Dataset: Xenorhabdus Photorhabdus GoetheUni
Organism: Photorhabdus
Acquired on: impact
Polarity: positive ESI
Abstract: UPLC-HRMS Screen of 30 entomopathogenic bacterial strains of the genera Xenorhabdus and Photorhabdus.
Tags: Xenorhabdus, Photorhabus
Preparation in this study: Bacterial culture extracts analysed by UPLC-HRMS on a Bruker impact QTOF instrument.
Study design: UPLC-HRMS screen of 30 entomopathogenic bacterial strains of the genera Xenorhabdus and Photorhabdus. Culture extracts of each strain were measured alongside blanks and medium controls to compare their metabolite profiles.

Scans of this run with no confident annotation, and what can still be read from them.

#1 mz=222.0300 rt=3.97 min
95.0467, 15 <C6H7O+>
105.0436, 15
105.0687, 9 <C8H9+>
113.0350, 8
115.0533, 23 <C9H7+>
117.0557, 100
118.0590, 26
119.0470, 13 <C8H7O+>
120.0552, 13
121.0628, 27 <C8H9O+>
124.0498, 9
130.0668, 12
135.0291, 9
141.0540, 12
142.0630, 17 <C10H8N+ loss of CHClO2>
143.0725, 17
145.0481, 15
150.0787, 13
152.0233, 21 <C8H7ClN+ loss of C3H2O2>
154.0639, 9 <C11H8N+ loss of HClO2>
160.0733, 18
163.0626, 9
165.0562, 14
167.0643, 9
176.0257, 20 <C10H7ClN+ loss of CH2O2>
177.0365, 8
180.0204, 63 <C9H7ClNO+ loss of C2H2O>
183.0198, 10 <C9H8ClO2+ loss of C2HN>
Result: Tentative composition C11H9ClNO2+. (p = 0.54)

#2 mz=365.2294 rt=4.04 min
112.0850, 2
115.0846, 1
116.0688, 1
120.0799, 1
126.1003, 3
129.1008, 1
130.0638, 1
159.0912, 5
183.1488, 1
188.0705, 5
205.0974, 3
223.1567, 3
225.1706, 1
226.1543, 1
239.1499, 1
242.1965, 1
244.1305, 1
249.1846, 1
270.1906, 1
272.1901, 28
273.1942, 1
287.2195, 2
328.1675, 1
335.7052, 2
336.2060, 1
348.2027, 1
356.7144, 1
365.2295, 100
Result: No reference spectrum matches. Formula: undetermined.

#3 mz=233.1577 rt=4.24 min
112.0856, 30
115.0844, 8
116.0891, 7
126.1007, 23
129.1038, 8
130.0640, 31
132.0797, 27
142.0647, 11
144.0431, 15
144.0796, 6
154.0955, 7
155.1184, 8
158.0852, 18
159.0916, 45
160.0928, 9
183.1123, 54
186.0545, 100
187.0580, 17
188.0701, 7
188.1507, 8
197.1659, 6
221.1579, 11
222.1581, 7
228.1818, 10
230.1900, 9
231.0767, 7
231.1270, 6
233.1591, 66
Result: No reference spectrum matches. Formula: undetermined. Low-mass fragments fit 115.0844 C5H11N2O+.

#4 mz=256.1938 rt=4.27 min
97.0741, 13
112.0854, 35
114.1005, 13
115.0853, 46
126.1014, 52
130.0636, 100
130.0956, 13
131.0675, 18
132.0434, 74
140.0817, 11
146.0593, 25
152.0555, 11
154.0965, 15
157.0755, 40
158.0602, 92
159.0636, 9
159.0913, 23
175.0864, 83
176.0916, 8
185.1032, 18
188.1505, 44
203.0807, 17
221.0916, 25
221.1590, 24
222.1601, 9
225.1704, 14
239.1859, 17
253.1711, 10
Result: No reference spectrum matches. Formula: undetermined.

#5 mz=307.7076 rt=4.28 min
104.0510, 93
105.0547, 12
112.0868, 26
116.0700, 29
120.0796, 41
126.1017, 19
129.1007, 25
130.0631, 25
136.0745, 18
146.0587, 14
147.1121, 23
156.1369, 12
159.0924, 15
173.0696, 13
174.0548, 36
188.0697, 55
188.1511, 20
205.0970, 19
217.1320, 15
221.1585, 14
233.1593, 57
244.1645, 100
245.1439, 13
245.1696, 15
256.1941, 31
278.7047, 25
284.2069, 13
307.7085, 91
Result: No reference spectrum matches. Formula: undetermined.

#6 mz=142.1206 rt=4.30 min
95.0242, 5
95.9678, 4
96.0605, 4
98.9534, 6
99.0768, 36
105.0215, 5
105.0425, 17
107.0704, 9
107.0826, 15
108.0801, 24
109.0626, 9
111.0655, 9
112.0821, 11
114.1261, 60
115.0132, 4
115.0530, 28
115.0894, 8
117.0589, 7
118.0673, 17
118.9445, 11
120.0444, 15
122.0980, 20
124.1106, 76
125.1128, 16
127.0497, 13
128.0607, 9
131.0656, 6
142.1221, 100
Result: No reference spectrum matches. Formula: undetermined. Losses from the precursor: H2O to 124.1106, CO to 114.1261, H2O + NH3 to 107.0826. Low-mass fragments fit 114.1261 C7H16N+.

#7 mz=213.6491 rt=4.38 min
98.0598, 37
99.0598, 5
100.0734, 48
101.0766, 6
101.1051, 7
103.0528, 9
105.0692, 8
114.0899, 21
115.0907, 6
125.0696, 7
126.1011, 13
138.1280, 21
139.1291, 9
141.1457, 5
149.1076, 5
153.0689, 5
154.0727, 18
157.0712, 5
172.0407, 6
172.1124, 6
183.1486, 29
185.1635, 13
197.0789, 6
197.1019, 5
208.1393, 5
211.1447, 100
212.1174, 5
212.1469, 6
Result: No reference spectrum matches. Formula: undetermined.

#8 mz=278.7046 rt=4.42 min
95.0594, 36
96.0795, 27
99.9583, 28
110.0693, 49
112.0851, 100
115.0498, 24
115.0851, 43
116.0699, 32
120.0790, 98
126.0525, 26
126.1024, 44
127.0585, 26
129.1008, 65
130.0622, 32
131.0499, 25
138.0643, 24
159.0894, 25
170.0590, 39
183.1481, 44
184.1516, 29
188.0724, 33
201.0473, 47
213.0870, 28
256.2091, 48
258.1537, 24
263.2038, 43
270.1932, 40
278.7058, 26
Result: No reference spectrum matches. Formula: undetermined.

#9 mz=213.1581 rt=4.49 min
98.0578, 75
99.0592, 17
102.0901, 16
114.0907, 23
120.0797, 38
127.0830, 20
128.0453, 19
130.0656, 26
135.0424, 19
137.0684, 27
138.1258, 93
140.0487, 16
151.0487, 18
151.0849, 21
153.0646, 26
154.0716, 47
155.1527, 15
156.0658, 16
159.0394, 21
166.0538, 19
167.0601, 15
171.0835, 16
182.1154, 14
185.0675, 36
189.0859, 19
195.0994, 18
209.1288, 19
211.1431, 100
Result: Tentative composition C11H21N2O2+. A better scan would help confirm this. Some main peaks are unassigned, so the spectrum may be mixed.

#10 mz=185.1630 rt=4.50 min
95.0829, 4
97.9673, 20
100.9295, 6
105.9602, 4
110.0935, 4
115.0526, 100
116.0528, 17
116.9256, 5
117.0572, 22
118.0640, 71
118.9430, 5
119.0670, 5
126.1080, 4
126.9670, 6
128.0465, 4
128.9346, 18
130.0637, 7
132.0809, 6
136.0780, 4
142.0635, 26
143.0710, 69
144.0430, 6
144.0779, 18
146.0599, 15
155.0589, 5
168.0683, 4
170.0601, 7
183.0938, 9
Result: Tentative composition C10H21N2O+. A better scan would help confirm this. Some main peaks are unassigned, so the spectrum may be mixed.

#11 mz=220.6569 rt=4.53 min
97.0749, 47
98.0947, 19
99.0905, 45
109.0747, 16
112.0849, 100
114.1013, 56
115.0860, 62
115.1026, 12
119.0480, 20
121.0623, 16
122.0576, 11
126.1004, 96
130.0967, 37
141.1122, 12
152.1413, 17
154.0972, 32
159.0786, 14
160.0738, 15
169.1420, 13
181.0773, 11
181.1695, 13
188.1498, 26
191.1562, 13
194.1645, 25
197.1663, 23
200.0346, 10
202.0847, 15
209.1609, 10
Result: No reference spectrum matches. Formula: undetermined.

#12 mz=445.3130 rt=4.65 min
98.0821, 6
99.0900, 32 <C5H11N2+>
100.0737, 17 <C5H10NO+>
110.0705, 6 <C5H8N3+>
116.0685, 5 <C5H10NO2+>
120.0795, 6 <C8H10N+>
124.0853, 4
128.1053, 17 <C7H14NO+>
130.0479, 3
141.1124, 9 <C6H13N4+>
142.0956, 15 <C6H12N3O+>
156.1011, 4 <C8H14NO2+>
157.1027, 3
183.1489, 4
195.1483, 9 <C11H19N2O+>
212.1750, 7 <C11H22N3O+>
217.1317, 4
237.1704, 6 <C12H21N4O+>
245.1244, 4 <C9H17N4O4+>
254.1964, 3
255.1822, 5
269.1848, 4
367.2708, 20 <C19H35N4O3+ loss of CH6N2O2>
409.2916, 49 <C20H37N6O3+ loss of 2 H2O>
410.2938, 12
427.3029, 100 <C20H39N6O4+ loss of H2O>
428.3049, 23
445.3129, 26 <precursor>
Result: Tentative composition C20H41N6O5+. Another ion of the same compound would help confirm this. (p = 0.87)

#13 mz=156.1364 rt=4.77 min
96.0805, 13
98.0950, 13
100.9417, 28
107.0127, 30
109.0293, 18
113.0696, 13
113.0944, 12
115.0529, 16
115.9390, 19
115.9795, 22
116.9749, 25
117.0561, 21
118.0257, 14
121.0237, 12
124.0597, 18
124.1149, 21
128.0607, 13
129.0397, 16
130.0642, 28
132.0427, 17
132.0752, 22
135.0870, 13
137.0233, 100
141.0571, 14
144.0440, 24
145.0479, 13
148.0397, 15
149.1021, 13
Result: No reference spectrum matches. Formula: undetermined. Low-mass fragments fit 98.0950 C6H12N+, 96.0805 C6H10N+.

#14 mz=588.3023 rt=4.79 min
115.0848, 11 <C5H11N2O+>
116.0685, 20 <C5H10NO2+>
120.0798, 35 <C8H10N+>
129.1010, 12 <C6H13N2O+>
136.0755, 15 <C8H10NO+>
166.0856, 29 <C9H12NO2+>
169.1335, 76 <C9H17N2O+>
181.0960, 13 <C9H13N2O2+>
197.1280, 68 <C10H17N2O2+>
209.0920, 20
211.1448, 17 <C16H19+>
213.1591, 13 <C11H21N2O2+>
215.1368, 12 <C10H19N2O3+>
217.1340, 16 <C13H17N2O+>
230.1128, 23
233.1279, 32
244.1301, 17 <C15H18NO2+>
253.1648, 18
261.1224, 35
263.1389, 100
264.1433, 18
326.1709, 59
326.2089, 11 <C21H28NO2+>
374.1722, 14
376.1873, 27
392.1809, 21
572.2858, 11
588.3030, 55 <precursor>
Result: [M+H]+ of C29H41N5O8; a weak lead is CC(C)C(NC(=O)C1CCCN1)C(=O)NC(CCC(=O)O)C(=O)N1CCCC1C(=O)NC(Cc1ccccc1)C(=O)O or something close to it. (p = 0.51).
Chance of each structure for C29H41N5O8 [M+H]+: CC(C)C(NC(=O)C1CCCN1)C(=O)NC(CCC(=O)O)C(=O)N1CCCC1C(=O)NC(Cc1ccccc1)C(=O)O 0.38; CC(C)C(N)C(=O)N1CCCC1C(=O)NC(CCC(=O)O)C(=O)N1CCCC1C(=O)NC(Cc1ccccc1)C(=O)O (in silico) 0.04; something else 0.58

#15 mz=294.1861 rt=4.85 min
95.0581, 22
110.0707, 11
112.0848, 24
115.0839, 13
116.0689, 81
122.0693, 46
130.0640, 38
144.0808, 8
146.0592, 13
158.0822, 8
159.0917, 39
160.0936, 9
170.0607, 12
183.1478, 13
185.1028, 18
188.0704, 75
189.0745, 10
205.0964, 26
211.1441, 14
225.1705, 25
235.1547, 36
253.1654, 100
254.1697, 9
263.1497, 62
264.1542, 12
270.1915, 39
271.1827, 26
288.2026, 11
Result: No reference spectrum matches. Formula: undetermined. Low-mass fragments fit 116.0689 C5H10NO2+, 115.0839 C5H11N2O+.

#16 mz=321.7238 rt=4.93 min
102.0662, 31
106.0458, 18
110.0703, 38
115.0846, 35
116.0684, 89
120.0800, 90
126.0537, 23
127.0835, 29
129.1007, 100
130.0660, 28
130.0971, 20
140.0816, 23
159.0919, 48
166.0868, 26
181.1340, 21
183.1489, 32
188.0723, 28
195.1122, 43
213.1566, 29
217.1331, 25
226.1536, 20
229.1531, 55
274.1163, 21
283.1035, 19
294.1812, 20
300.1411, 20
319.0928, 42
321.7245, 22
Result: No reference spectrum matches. Formula: undetermined. Low-mass fragments fit 116.0684 C5H10NO2+, 115.0846 C5H11N2O+.

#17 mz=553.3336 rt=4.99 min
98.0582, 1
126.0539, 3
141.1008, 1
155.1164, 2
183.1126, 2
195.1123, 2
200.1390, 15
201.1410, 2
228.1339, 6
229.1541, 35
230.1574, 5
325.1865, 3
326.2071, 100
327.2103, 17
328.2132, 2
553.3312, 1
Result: [M+H]+ of C26H44N6O7; a weak lead is CCC(C)C(NC(=O)C(N)CC(N)=O)C(=O)N1CCCC1C(=O)N1CCCC1C(=O)NC(CC(C)C)C(=O)O or something close to it. Likely class: Polypeptides. A better scan would help confirm this. (p = 0.52).
Chance of each structure for C26H44N6O7 [M+H]+: CCC(C)C(NC(=O)C(N)CC(N)=O)C(=O)N1CCCC1C(=O)N1CCCC1C(=O)NC(CC(C)C)C(=O)O 0.30; CCC(C)C(NC(=O)C1CCCN1C(=O)C1CCCN1C(=O)C(NC(=O)C(N)CC(N)=O)C(C)CC)C(=O)O (in silico) 0.09; something else 0.61

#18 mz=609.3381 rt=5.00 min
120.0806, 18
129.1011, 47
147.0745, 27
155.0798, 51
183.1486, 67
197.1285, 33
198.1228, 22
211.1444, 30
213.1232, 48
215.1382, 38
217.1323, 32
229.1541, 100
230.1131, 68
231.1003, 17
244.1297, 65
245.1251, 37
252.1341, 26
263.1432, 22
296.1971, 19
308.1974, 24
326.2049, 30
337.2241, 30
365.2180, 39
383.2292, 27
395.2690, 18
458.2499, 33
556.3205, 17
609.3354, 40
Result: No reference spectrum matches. Formula: undetermined.

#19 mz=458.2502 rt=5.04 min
98.0582, 7 <C5H8NO+>
101.0690, 9 <C4H9N2O+>
110.0708, 8 <C5H8N3+>
112.0859, 11 <C5H10N3+>
116.0691, 10 <C5H10NO2+>
120.0791, 18 <C8H10N+>
129.1016, 18 <C6H13N2O+>
136.0732, 6
154.0841, 8 <C8H12NO2+>
155.0811, 12 <C7H11N2O2+>
157.1075, 8 <C6H13N4O+>
166.0864, 7 <C9H12NO2+>
169.1078, 13 <C7H13N4O+>
197.1015, 10 <C8H13N4O2+>
201.1224, 6 <C9H17N2O3+>
211.1432, 9 <C11H19N2O2+>
217.1324, 9 <C13H17N2O+>
226.1178, 7 <C10H16N3O3+>
229.1541, 13
244.1286, 9
245.1281, 6
251.1372, 8 <C13H19N2O3+>
311.1835, 9 <C18H23N4O+>
364.2207, 16
413.2284, 11 <C21H29N6O3+ loss of CH3NO>
430.2543, 100 <C21H32N7O3+ loss of CO>
431.2584, 19
458.2512, 63 <precursor>
Result: Tentative composition C22H32N7O4+. A better scan would help confirm this. (p = 0.69)
